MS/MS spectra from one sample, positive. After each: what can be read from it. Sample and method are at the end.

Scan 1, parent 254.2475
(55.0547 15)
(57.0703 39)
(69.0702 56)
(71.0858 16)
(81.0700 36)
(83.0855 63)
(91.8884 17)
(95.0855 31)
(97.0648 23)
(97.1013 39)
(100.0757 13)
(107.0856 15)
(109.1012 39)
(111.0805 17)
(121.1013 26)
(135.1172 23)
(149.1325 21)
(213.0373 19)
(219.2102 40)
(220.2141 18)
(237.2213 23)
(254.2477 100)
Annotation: C16H32NO+; most likely C16H31NO as [M+H]+. No structure assigned. Class: Fatty Acyls. It comes off at 360 s.
Assigned peaks: 254.2477: C16H32NO+ precursor; 237.2213: C16H29O+ loss of NH3; 219.2102: C16H27+ loss of H2O + NH3; 135.1172: C10H15+; 121.1013: C9H13+; 111.0805: C7H11O+; 109.1012: C8H13+; 107.0856: C8H11+; 100.0757: C5H10NO+; 97.1013: C7H13+; 97.0648: C6H9O+; 95.0855: C7H11+; 83.0855: C6H11+; 81.0700: C6H9+; 71.0858: C5H11+; 69.0702: C5H9+; 57.0703: C4H9+; 55.0547: C4H7+

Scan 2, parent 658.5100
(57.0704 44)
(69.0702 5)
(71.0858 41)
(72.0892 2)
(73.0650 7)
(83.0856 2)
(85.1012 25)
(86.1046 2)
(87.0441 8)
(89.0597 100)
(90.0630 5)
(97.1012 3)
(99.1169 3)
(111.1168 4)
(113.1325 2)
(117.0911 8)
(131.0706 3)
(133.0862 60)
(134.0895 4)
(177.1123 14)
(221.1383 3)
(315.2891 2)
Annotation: Tentatively C13-Alcohol-10-ethoxylate, CCCCCCCCCCCCCOCCOCCOCCOCCOCCOCCOCCOCCOCCOCCO or a related isomer (C33H68O11, [M+NH4]+). Class: Organooxygen compounds. It comes off at 359 s.
Chance of each structure for C33H68O11 [M+NH4]+: 0.38 C13-Alcohol-10-ethoxylate, CCCCCCCCCCCCCOCCOCCOCCOCCOCCOCCOCCOCCOCCOCCO; 0.04 CC(C)CCCCCCCCCCOCCOCCOCCOCCOCCOCCOCCOCCOCCOCCO; 0.58 something else
Assigned peaks: 177.1123: C8H17O4+; 133.0862: C6H13O3+; 117.0911: C6H13O2+; 89.0597: C4H9O2+; 87.0441: C4H7O2+; 85.1012: C6H13+; 73.0650: C4H9O+; 71.0858: C5H11+; 69.0702: C5H9+; 57.0704: C4H9+

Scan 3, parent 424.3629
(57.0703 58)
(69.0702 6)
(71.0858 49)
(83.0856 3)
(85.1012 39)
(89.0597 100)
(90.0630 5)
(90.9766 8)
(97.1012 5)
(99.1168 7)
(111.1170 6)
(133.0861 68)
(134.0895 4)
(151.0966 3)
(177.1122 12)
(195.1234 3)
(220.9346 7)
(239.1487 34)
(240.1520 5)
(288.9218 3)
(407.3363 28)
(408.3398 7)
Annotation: Tentatively Laureth-5, CCCCCCCCCCCCOCCOCCOCCOCCOCCO or a related isomer (C22H46O6, [M+NH4]+). Class: Organooxygen compounds. It comes off at 342 s.
Chance of each structure for C22H46O6 [M+NH4]+: 0.69 Laureth-5, CCCCCCCCCCCCOCCOCCOCCOCCOCCO; 0.07 CCCCCC(C)CCCCCOCCOCCOCCOCCOCCO; 0.06 CCCCCCCCC(C)CCOCCOCCOCCOCCOCCO; 0.03 CCCCCCC(C)CCCCOCCOCCOCCOCCOCCO; 0.15 something else
Assigned peaks: 407.3363: C22H47O6+ loss of NH3; 239.1487: C10H23O6+; 111.1170: C8H15+; 99.1168: C7H15+; 97.1012: C7H13+; 85.1012: C6H13+; 71.0858: C5H11+; 69.0702: C5H9+; 57.0703: C4H9+

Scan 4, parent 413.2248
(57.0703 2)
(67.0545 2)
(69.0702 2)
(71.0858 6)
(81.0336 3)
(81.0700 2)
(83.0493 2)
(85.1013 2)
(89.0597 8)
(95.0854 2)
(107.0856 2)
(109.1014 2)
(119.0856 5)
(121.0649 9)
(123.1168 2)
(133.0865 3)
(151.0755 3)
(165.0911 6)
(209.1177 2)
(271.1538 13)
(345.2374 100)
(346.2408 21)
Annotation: Fragments with one fitting formula: 121.0649 C8H9O+, 89.0597 C4H9O2+, 71.0858 C5H11+. Formula: undetermined. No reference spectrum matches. It comes off at 356 s.

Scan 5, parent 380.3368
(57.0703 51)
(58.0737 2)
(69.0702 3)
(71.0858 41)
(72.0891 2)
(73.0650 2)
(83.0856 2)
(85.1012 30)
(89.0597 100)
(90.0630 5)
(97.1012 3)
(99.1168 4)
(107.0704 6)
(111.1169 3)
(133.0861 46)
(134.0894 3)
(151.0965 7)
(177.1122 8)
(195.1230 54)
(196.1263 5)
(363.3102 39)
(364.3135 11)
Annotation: [M+NH4]+ of C20H42O5; probably 3,6,9,12-Tetraoxatetracosan-1-ol, CCCCCCCCCCCCOCCOCCOCCOCCO or a near isomer. Class: Organooxygen compounds. It comes off at 352 s.
Chance of each structure for C20H42O5 [M+NH4]+: 0.79 3,6,9,12-Tetraoxatetracosan-1-ol, CCCCCCCCCCCCOCCOCCOCCOCCO; 0.05 2-[2-[2-[2-(5-methylundecoxy)ethoxy]ethoxy]ethoxy]ethanol, CCCCCCC(C)CCCCOCCOCCOCCOCCO; 0.16 something else
Assigned peaks: 363.3102: C20H43O5+ loss of NH3; 195.1230: C8H19O5+; 151.0965: C6H15O4+; 107.0704: C4H11O3+; 85.1012: C6H13+; 71.0858: C5H11+; 57.0703: C4H9+

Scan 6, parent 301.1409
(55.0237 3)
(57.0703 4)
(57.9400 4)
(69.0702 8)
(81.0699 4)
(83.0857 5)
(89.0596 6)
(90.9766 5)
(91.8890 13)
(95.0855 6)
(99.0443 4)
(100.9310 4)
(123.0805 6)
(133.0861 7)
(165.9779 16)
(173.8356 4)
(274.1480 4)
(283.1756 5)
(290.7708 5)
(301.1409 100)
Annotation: Best ion formula, uncertain: C16H22NaO4+. A better scan would help confirm this. It comes off at 348 s.

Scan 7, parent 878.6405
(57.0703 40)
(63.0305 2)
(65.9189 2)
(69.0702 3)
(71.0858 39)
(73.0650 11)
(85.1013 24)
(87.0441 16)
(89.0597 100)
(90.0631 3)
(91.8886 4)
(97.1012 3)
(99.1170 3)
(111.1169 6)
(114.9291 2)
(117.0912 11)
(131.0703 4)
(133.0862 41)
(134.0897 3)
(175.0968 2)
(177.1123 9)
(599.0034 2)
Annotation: Tentatively CCCCCCCCCCCCCOCCOCCOCCOCCOCCOCCOCCOCCOCCOCCOCCOCCOCCOCCOCCO or a related isomer (C43H88O16, [M+NH4]+). Class: Organooxygen compounds. It comes off at 350 s.
Chance of each structure for C43H88O16 [M+NH4]+: 0.28 CCCCCCCCCCCCCOCCOCCOCCOCCOCCOCCOCCOCCOCCOCCOCCOCCOCCOCCOCCO; 0.07 CC(C)CCCCCCCCCCOCCOCCOCCOCCOCCOCCOCCOCCOCCOCCOCCOCCOCCOCCOCCO; 0.65 something else
Assigned peaks: 177.1123: C8H17O4+; 133.0862: C6H13O3+; 117.0912: C6H13O2+; 111.1169: C8H15+; 89.0597: C4H9O2+; 87.0441: C4H7O2+; 85.1013: C6H13+; 73.0650: C4H9O+; 71.0858: C5H11+; 57.0703: C4H9+

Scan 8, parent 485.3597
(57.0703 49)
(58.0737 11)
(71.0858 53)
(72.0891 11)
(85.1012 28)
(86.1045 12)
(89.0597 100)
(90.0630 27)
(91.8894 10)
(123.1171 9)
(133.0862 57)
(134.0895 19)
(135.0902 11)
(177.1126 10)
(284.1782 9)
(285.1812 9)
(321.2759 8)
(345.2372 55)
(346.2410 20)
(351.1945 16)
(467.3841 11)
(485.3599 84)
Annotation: C29H50NaO4+; most likely C29H50O4 as [M+Na]+. No structure assigned. Class: Prenol lipids. This ion alone may not settle the call. It comes off at 359 s.
Assigned peaks: 485.3599: C29H50NaO4+ precursor; 321.2759: C19H38NaO2+; 123.1171: C9H15+; 85.1012: C6H13+; 71.0858: C5H11+; 57.0703: C4H9+

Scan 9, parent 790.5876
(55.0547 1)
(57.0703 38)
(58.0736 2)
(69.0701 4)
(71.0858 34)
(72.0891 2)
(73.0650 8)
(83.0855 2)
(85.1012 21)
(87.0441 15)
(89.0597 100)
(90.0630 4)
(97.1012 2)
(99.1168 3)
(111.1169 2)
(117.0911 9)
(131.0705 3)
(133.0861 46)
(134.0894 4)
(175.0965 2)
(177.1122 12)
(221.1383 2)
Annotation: C39H84NO14+; most likely C39H80O14 as [M+NH4]+. No structure assigned. Class: Organooxygen compounds. It comes off at 358 s.
Chance of each structure for C39H80O14 [M+NH4]+: 0.26 CCCCCCCCCCCCCOCCOCCOCCOCCOCCOCCOCCOCCOCCOCCOCCOCCOCCO; 0.05 CC(C)CCCCCCCCCCOCCOCCOCCOCCOCCOCCOCCOCCOCCOCCOCCOCCOCCO; 0.69 something else
Assigned peaks: 177.1122: C8H17O4+; 133.0861: C6H13O3+; 117.0911: C6H13O2+; 89.0597: C4H9O2+; 87.0441: C4H7O2+; 85.1012: C6H13+; 73.0650: C4H9O+; 71.0858: C5H11+; 57.0703: C4H9+

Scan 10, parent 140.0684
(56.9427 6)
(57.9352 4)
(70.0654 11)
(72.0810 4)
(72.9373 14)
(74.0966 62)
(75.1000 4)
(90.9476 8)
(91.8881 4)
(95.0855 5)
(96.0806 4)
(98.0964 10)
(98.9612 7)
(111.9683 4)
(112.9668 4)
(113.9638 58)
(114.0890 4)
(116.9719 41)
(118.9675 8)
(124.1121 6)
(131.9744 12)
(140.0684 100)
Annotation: Fragments with one fitting formula: 72.0810 C4H10N+, 70.0654 C4H8N+. Formula: undetermined. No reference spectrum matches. It comes off at 341 s.

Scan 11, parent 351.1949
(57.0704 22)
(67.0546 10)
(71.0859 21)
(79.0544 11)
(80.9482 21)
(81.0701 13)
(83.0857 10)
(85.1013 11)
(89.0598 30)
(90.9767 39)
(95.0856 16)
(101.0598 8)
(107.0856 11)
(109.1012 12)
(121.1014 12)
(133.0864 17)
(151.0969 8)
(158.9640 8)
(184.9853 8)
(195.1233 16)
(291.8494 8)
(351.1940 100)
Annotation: Fragments with one fitting formula: 151.0969 C6H15O4+, 133.0864 C6H13O3+, 121.1014 C9H13+, 109.1012 C8H13+, 107.0856 C8H11+, 101.0598 C5H9O2+, 95.0856 C7H11+, 89.0598 C4H9O2+, 85.1013 C6H13+, 83.0857 C6H11+, 81.0701 C6H9+, 79.0544 C6H7+, 71.0859 C5H11+, 67.0546 C5H7+, 57.0704 C4H9+. Formula: undetermined. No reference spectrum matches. It comes off at 349 s.

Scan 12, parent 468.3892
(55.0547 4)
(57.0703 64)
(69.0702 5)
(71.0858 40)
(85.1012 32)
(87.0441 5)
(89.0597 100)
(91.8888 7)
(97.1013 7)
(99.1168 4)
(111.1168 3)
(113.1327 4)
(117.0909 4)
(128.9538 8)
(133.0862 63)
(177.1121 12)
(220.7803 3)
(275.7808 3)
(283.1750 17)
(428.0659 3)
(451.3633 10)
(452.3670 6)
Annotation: Tentatively Hexaethylene glycol monododecyl ether, CCCCCCCCCCCCOCCOCCOCCOCCOCCOCCO or a related isomer (C24H50O7, [M+NH4]+). Class: Organooxygen compounds. It comes off at 339 s.
Chance of each structure for C24H50O7 [M+NH4]+: 0.56 Hexaethylene glycol monododecyl ether, CCCCCCCCCCCCOCCOCCOCCOCCOCCOCCO; 0.44 something else
Assigned peaks: 451.3633: C24H51O7+ loss of NH3; 283.1750: C12H27O7+; 99.1168: C7H15+; 97.1013: C7H13+; 87.0441: C4H7O2+; 85.1012: C6H13+; 71.0858: C5H11+; 69.0702: C5H9+; 57.0703: C4H9+; 55.0547: C4H7+

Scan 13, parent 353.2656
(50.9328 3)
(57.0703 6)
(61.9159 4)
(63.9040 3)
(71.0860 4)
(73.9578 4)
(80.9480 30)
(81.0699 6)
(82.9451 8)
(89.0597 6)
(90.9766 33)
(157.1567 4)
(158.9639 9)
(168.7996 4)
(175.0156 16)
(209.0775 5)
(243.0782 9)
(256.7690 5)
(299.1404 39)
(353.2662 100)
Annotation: Composition C19H38NaO4+; not identified further. This ion alone may not settle the call. It comes off at 353 s.

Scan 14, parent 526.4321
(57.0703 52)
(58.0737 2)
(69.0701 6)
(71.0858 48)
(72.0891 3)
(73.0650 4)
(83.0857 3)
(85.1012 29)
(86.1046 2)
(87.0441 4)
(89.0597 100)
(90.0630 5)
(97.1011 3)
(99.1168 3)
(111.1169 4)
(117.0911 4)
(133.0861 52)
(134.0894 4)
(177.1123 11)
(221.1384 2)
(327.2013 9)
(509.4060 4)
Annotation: Tentatively CCCCCCCCCCCCCOCCOCCOCCOCCOCCOCCOCCO or a related isomer (C27H56O8, [M+NH4]+). Class: Organooxygen compounds. It comes off at 354 s.
Chance of each structure for C27H56O8 [M+NH4]+: 0.69 CCCCCCCCCCCCCOCCOCCOCCOCCOCCOCCOCCO; 0.04 CC(C)CCCCCCCCCCOCCOCCOCCOCCOCCOCCOCCO; 0.27 something else
Assigned peaks: 509.4060: C27H57O8+ loss of NH3; 327.2013: C14H31O8+; 87.0441: C4H7O2+; 85.1012: C6H13+; 73.0650: C4H9O+; 71.0858: C5H11+; 69.0701: C5H9+; 57.0703: C4H9+

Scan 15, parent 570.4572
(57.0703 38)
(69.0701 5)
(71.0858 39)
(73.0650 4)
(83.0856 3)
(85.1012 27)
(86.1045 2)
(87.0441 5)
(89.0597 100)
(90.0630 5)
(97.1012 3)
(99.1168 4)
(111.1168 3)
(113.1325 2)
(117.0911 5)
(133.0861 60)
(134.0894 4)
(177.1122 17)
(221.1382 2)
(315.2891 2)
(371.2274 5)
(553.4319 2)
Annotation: Tentatively CCCCCCCCCCCCCOCCOCCOCCOCCOCCOCCOCCOCCO or a related isomer (C29H60O9, [M+NH4]+). Class: Organooxygen compounds. It comes off at 361 s.
Chance of each structure for C29H60O9 [M+NH4]+: 0.41 CCCCCCCCCCCCCOCCOCCOCCOCCOCCOCCOCCOCCO; 0.10 CC(C)CCCCCCCCCCOCCOCCOCCOCCOCCOCCOCCOCCO; 0.49 something else
Assigned peaks: 371.2274: C16H35O9+; 177.1122: C8H17O4+; 133.0861: C6H13O3+; 117.0911: C6H13O2+; 89.0597: C4H9O2+; 87.0441: C4H7O2+; 85.1012: C6H13+; 73.0650: C4H9O+; 71.0858: C5H11+; 69.0701: C5H9+; 57.0703: C4H9+

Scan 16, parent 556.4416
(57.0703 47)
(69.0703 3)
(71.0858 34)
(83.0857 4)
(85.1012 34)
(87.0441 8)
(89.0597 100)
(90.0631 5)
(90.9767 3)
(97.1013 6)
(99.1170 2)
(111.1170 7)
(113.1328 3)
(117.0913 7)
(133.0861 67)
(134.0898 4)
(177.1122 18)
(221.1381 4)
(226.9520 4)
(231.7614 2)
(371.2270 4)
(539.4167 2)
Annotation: [M+NH4]+ of C28H58O9; probably Octaethylene glycol monododecyl ether, CCCCCCCCCCCCOCCOCCOCCOCCOCCOCCOCCOCCO or a near isomer. Class: Organooxygen compounds. It comes off at 338 s.
Chance of each structure for C28H58O9 [M+NH4]+: 0.74 Octaethylene glycol monododecyl ether, CCCCCCCCCCCCOCCOCCOCCOCCOCCOCCOCCOCCO; 0.26 something else
Assigned peaks: 221.1381: C10H21O5+; 177.1122: C8H17O4+; 133.0861: C6H13O3+; 117.0913: C6H13O2+; 111.1170: C8H15+; 97.1013: C7H13+; 89.0597: C4H9O2+; 87.0441: C4H7O2+; 85.1012: C6H13+; 83.0857: C6H11+; 71.0858: C5H11+; 57.0703: C4H9+

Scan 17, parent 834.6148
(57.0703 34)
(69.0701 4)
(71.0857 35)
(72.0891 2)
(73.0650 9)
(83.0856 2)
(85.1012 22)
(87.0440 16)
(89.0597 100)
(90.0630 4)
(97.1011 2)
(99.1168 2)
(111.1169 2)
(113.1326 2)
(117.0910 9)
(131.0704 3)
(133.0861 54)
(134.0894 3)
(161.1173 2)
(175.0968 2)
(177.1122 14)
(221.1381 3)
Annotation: C41H88NO15+; most likely C41H84O15 as [M+NH4]+. No structure assigned. Class: Organooxygen compounds. It comes off at 358 s.
Chance of each structure for C41H84O15 [M+NH4]+: 0.28 CCCCCCCCCCCCCOCCOCCOCCOCCOCCOCCOCCOCCOCCOCCOCCOCCOCCOCCO; 0.06 CC(C)CCCCCCCCCCOCCOCCOCCOCCOCCOCCOCCOCCOCCOCCOCCOCCOCCOCCO; 0.66 something else
Assigned peaks: 177.1122: C8H17O4+; 133.0861: C6H13O3+; 117.0910: C6H13O2+; 89.0597: C4H9O2+; 87.0440: C4H7O2+; 85.1012: C6H13+; 73.0650: C4H9O+; 71.0857: C5H11+; 57.0703: C4H9+

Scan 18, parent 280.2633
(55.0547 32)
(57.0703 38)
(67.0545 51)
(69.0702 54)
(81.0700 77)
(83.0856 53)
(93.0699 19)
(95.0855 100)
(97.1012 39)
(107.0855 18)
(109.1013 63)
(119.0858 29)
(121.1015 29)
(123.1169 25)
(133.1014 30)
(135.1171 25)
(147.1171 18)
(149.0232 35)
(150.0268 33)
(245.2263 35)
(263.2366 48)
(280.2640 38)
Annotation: Composition C18H34NO+; not identified further. Class: Fatty Acyls. It comes off at 344 s.
Assigned peaks: 280.2640: C18H34NO+ precursor; 263.2366: C18H31O+ loss of NH3; 245.2263: C18H29+ loss of H2O + NH3; 147.1171: C11H15+; 135.1171: C10H15+; 133.1014: C10H13+; 123.1169: C9H15+; 121.1015: C9H13+; 119.0858: C9H11+; 109.1013: C8H13+; 107.0855: C8H11+; 97.1012: C7H13+; 95.0855: C7H11+; 93.0699: C7H9+; 83.0856: C6H11+; 81.0700: C6H9+; 69.0702: C5H9+; 67.0545: C5H7+; 57.0703: C4H9+; 55.0547: C4H7+

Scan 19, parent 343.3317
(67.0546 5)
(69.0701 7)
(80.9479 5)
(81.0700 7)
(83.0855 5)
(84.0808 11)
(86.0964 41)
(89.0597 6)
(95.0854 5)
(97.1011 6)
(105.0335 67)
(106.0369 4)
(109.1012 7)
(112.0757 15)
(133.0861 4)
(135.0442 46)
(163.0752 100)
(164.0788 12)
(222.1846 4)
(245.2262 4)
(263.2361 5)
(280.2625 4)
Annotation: Fragments with one fitting formula: 112.0757 C6H10NO+, 109.1012 C8H13+, 97.1011 C7H13+, 95.0854 C7H11+, 89.0597 C4H9O2+, 86.0964 C5H12N+, 84.0808 C5H10N+, 81.0700 C6H9+, 69.0701 C5H9+, 67.0546 C5H7+. Formula: undetermined. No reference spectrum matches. It comes off at 340 s.

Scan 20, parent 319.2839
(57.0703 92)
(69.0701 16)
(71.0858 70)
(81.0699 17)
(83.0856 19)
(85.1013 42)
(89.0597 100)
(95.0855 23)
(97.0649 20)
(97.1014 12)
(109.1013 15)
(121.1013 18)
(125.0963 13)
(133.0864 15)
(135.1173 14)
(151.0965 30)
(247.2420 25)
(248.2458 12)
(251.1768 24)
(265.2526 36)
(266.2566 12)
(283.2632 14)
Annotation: [M+H]+ of C18H38O4; probably Triethylene Glycol Monododecyl Ether, CCCCCCCCCCCCOCCOCCOCCO or a near isomer. Class: Organooxygen compounds. It comes off at 355 s.
Chance of each structure for C18H38O4 [M+H]+: 0.75 Triethylene Glycol Monododecyl Ether, CCCCCCCCCCCCOCCOCCOCCO; 0.25 something else
Assigned peaks: 283.2632: C18H35O2+ loss of 2 H2O; 265.2526: C18H33O+ loss of 3 H2O; 247.2420: C18H31+ loss of H8O4; 151.0965: C6H15O4+; 135.1173: C10H15+; 125.0963: C8H13O+; 121.1013: C9H13+; 109.1013: C8H13+; 97.1014: C7H13+; 97.0649: C6H9O+; 95.0855: C7H11+; 85.1013: C6H13+; 83.0856: C6H11+; 81.0699: C6H9+; 71.0858: C5H11+; 69.0701: C5H9+; 57.0703: C4H9+

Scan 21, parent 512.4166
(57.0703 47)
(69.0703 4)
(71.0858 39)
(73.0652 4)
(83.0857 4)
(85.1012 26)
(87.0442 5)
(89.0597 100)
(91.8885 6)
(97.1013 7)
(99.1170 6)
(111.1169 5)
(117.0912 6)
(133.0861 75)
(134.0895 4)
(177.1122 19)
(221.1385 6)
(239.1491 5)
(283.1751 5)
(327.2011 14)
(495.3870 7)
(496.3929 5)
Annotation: Tentatively Dodecylheptaglycol, CCCCCCCCCCCCOCCOCCOCCOCCOCCOCCOCCO or a related isomer (C26H54O8, [M+NH4]+). Class: Organooxygen compounds. It comes off at 339 s.
Chance of each structure for C26H54O8 [M+NH4]+: 0.54 Dodecylheptaglycol, CCCCCCCCCCCCOCCOCCOCCOCCOCCOCCOCCO; 0.46 something else
Assigned peaks: 327.2011: C14H31O8+; 283.1751: C12H27O7+; 239.1491: C10H23O6+; 221.1385: C10H21O5+; 177.1122: C8H17O4+; 133.0861: C6H13O3+; 117.0912: C6H13O2+; 111.1169: C8H15+; 99.1170: C7H15+; 97.1013: C7H13+; 89.0597: C4H9O2+; 87.0442: C4H7O2+; 85.1012: C6H13+; 83.0857: C6H11+; 73.0652: C4H9O+; 71.0858: C5H11+; 69.0703: C5H9+; 57.0703: C4H9+

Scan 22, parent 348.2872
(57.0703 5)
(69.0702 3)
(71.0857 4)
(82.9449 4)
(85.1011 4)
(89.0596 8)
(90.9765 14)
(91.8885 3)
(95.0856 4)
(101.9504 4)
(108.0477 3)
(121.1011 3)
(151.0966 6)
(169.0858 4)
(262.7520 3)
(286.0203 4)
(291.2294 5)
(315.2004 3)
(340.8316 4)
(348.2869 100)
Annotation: Fragments with one fitting formula: 151.0966 C6H15O4+, 121.1011 C9H13+, 95.0856 C7H11+, 89.0596 C4H9O2+, 85.1011 C6H13+, 71.0857 C5H11+, 69.0702 C5H9+, 57.0703 C4H9+. Formula: undetermined. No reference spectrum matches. It comes off at 340 s.

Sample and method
Source: Homo sapiens
Acquired on: Q Exactive
Sample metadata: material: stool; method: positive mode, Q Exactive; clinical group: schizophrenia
Study: Schizophrenia and aging study
